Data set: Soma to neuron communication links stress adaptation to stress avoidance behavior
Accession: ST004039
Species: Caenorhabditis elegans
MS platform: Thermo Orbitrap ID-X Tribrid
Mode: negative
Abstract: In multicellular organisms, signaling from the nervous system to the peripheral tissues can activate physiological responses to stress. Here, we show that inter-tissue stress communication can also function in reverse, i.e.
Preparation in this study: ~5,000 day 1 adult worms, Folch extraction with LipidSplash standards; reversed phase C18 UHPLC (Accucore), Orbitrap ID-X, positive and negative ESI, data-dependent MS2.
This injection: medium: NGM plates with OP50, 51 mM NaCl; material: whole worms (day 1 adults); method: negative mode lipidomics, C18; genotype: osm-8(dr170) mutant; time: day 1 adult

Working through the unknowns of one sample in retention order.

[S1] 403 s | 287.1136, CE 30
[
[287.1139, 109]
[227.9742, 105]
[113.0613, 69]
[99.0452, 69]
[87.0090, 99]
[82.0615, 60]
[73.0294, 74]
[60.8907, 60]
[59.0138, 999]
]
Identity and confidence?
Assigned ions: 87.0090 C3H3O3-, 59.0138 C2H3O2-. Best ion formula, uncertain: C13H19O7-. Estimated probability 0.56. The spectrum may be mixed.

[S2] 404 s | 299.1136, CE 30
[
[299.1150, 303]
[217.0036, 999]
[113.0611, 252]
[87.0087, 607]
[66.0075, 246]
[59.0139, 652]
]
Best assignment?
Best ion formula, uncertain: C14H19O7-. This scan alone may not settle the call. Estimated probability 0.89. The spectrum may be mixed.

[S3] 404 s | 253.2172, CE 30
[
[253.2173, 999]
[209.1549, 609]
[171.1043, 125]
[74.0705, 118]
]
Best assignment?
C16H29O2-; most likely C16H30O2 as [M-H]-. No structure assigned. Estimated probability 0.74. The spectrum may be mixed.

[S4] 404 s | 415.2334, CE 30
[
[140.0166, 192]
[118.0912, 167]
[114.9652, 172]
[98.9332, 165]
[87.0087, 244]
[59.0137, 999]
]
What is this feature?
Main product ions: 87.0087 C3H3O3-, 59.0137 C2H3O2-. Best ion formula, uncertain: C21H35O8-. Estimated probability 0.78. The spectrum may be mixed.

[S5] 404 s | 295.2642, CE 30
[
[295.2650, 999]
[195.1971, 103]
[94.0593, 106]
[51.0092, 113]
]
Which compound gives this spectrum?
Best ion formula, uncertain: C19H35O2-. This scan alone may not settle the call.

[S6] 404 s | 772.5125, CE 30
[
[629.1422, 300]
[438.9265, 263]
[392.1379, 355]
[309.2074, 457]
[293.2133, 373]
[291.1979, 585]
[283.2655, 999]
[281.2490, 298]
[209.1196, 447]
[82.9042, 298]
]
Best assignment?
Main product ions: 309.2074 C18H29O4-, 281.2490 C18H33O2-. C41H75NO10P-; most likely C41H76NO10P as [M-H]-. No structure assigned.

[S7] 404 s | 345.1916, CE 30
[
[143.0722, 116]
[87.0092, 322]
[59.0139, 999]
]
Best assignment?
Fragment formulas: 143.0722 C7H11O3-, 87.0092 C3H3O3-, 59.0139 C2H3O2-. Best ion formula, uncertain: C17H29O7-. Estimated probability 0.64. The spectrum may be mixed.

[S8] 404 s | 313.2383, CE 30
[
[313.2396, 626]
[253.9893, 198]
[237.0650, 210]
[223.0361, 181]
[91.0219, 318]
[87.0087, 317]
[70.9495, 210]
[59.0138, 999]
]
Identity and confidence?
Main product ions: 87.0087 C3H3O3-, 59.0138 C2H3O2-. Best ion formula, uncertain: C18H33O4-. Estimated probability 0.62. The spectrum may be mixed.

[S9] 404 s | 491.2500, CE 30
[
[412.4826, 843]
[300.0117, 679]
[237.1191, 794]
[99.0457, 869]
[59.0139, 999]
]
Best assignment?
Best ion formula, uncertain: C23H39O11-. This ion alone may not settle the call. Some main peaks are unassigned, so the spectrum may be mixed.

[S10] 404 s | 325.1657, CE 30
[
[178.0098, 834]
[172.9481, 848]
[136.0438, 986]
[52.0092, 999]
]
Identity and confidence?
Best ion formula, uncertain: C17H25O6-. This ion alone may not settle the call. The spectrum may be mixed.

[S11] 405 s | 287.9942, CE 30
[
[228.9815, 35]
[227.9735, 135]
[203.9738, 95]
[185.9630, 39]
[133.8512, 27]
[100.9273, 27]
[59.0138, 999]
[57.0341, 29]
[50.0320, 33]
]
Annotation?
Neutral losses: C2H4O2 to 227.9735. Candidate ion formulas, none certain: C8H8N3O5P2-, score 0.66; C6H11NO8PS-, score 0.28. The first would be C8H9N3O5P2 as [M-H]-. If C8H8N3O5P2-: peaks explained: 227.9735 C6H4N3O3P2-, 203.9738 C4H4N3O3P2-, 59.0138 C2H3O2-.

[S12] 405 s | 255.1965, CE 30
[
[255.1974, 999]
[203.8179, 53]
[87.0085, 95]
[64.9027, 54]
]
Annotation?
Best ion formula, uncertain: C15H27O3-. The spectrum may be mixed.

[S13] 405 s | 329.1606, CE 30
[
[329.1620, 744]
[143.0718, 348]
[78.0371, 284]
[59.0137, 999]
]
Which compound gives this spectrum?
Fragment formulas: 143.0718 C7H11O3-, 59.0137 C2H3O2-. Best ion formula, uncertain: C16H25O7-. Estimated probability 0.85.

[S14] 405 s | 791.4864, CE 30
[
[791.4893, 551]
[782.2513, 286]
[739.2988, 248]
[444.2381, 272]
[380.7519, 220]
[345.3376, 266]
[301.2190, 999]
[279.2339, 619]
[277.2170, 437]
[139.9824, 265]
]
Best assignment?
Fragments: 345.3376 C21H45O3-, 279.2339 C18H31O2-, 277.2170 C18H29O2-. Ion formula C44H72O10P-; adduct and structure open.

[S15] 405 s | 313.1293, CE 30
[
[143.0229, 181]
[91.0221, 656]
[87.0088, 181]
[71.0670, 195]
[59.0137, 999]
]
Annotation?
Best ion formula, uncertain: C15H21O7-. This scan alone may not settle the call. Estimated probability 0.71. The spectrum may be mixed.
